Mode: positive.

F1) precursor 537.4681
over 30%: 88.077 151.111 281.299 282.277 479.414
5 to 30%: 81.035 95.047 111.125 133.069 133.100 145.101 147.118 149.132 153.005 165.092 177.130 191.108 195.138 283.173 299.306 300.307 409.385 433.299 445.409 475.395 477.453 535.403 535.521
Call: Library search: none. Formula: undetermined. Fragments with one fitting formula: 88.077 C4H10NO+, 81.035 C5H5O+. Retention 17.9 min.

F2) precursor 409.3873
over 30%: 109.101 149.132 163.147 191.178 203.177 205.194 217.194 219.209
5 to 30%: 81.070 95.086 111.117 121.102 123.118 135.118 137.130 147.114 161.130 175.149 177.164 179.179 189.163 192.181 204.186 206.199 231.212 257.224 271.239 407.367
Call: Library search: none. Formula candidates: C30H49+, score 0.35. Fragments with one fitting formula: 135.118 C10H15+, 111.117 C8H15+. Retention 17.9 min.

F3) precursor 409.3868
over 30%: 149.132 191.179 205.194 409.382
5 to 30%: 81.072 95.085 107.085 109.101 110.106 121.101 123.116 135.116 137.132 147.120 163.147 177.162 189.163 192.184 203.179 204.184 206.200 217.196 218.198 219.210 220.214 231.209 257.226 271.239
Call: Tentative composition C30H49+. This scan alone may not settle the call. Retention 17.9 min.
Fragment ions: 409.382 = C30H49+ precursor; 271.239 = C20H31+; 257.226 = C19H29+; 231.209 = C17H27+; 219.210 = C16H27+; 217.196 = C16H25+; 205.194 = C15H25+; 203.179 = C15H23+; 191.179 = C14H23+; 189.163 = C14H21+; 177.162 = C13H21+; 163.147 = C12H19+; 137.132 = C10H17+; 135.116 = C10H15+; 109.101 = C8H13+; 107.085 = C8H11+; 95.085 = C7H11+

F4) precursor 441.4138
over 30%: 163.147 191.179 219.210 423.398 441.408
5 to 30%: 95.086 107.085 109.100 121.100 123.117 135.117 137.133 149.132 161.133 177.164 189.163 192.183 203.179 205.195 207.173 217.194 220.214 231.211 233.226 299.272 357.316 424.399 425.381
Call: Tentative composition C31H53O+. Retention 18.0 min.
Fragment ions: 441.408 = C31H53O+ precursor; 425.381 = C30H49O+; 423.398 = C31H51+; 357.316 = C25H41O+; 299.272 = C22H35+; 233.226 = C17H29+; 231.211 = C17H27+; 219.210 = C16H27+; 217.194 = C16H25+; 207.173 = C14H23O+; 205.195 = C15H25+; 203.179 = C15H23+; 191.179 = C14H23+; 189.163 = C14H21+; 177.164 = C13H21+; 163.147 = C12H19+; 161.133 = C12H17+; 137.133 = C10H17+; 135.117 = C10H15+; 109.100 = C8H13+; 107.085 = C8H11+; 95.086 = C7H11+

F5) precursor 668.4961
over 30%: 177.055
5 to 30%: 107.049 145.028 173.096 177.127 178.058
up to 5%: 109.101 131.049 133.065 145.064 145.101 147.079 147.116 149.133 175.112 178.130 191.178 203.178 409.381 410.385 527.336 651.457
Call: Tentative composition C41H66NO6+. Retention 18.0 min.
Fragment ions: 177.127 = C12H17O+; 177.055 = C10H9O3+; 173.096 = C12H13O+; 145.028 = C9H5O2+; 107.049 = C7H7O+

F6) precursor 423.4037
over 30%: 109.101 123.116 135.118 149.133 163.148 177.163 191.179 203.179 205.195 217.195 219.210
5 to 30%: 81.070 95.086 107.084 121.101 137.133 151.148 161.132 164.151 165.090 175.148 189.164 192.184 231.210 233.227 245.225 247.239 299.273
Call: Tentative composition C31H51+. This scan alone may not settle the call. Retention 18.0 min.
Fragment ions: 299.273 = C22H35+; 245.225 = C18H29+; 233.227 = C17H29+; 231.210 = C17H27+; 219.210 = C16H27+; 217.195 = C16H25+; 205.195 = C15H25+; 203.179 = C15H23+; 191.179 = C14H23+; 189.164 = C14H21+; 177.163 = C13H21+; 175.148 = C13H19+; 163.148 = C12H19+; 161.132 = C12H17+; 151.148 = C11H19+; 137.133 = C10H17+; 135.118 = C10H15+; 109.101 = C8H13+; 107.084 = C8H11+; 95.086 = C7H11+; 81.070 = C6H9+

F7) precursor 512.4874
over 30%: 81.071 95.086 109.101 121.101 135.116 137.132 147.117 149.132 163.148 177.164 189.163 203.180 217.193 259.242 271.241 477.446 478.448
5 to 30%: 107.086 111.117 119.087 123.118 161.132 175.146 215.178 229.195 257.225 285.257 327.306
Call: Ion C35H62NO+, likely [M+NH4]+ of C35H58O; structure open. This scan alone may not settle the call. Retention 18.0 min.
Fragment ions: 477.446 = C35H57+; 327.306 = C24H39+; 285.257 = C21H33+; 271.241 = C20H31+; 259.242 = C19H31+; 257.225 = C19H29+; 229.195 = C17H25+; 217.193 = C16H25+; 215.178 = C16H23+; 203.180 = C15H23+; 189.163 = C14H21+; 177.164 = C13H21+; 175.146 = C13H19+; 163.148 = C12H19+; 161.132 = C12H17+; 137.132 = C10H17+; 135.116 = C10H15+; 119.087 = C9H11+; 111.117 = C8H15+; 109.101 = C8H13+; 107.086 = C8H11+; 95.086 = C7H11+; 81.071 = C6H9+

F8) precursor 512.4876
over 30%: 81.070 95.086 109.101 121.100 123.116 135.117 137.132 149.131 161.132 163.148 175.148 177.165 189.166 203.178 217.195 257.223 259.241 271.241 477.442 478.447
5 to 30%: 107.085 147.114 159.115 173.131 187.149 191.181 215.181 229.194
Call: Tentative composition C35H62NO+. This scan alone may not settle the call. Retention 18.0 min.
Fragment ions: 477.442 = C35H57+; 271.241 = C20H31+; 259.241 = C19H31+; 229.194 = C17H25+; 217.195 = C16H25+; 215.181 = C16H23+; 203.178 = C15H23+; 191.181 = C14H23+; 189.166 = C14H21+; 187.149 = C14H19+; 177.165 = C13H21+; 175.148 = C13H19+; 173.131 = C13H17+; 163.148 = C12H19+; 161.132 = C12H17+; 159.115 = C12H15+; 137.132 = C10H17+; 135.117 = C10H15+; 109.101 = C8H13+; 107.085 = C8H11+; 95.086 = C7H11+; 81.070 = C6H9+

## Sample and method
Organism or sample type: Euphorbia hyssopifolia
Instrument: Maxis II q-TOF
Preparation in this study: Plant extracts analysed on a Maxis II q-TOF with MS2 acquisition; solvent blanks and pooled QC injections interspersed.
Run details: material: stem
Dataset: Various plant parts
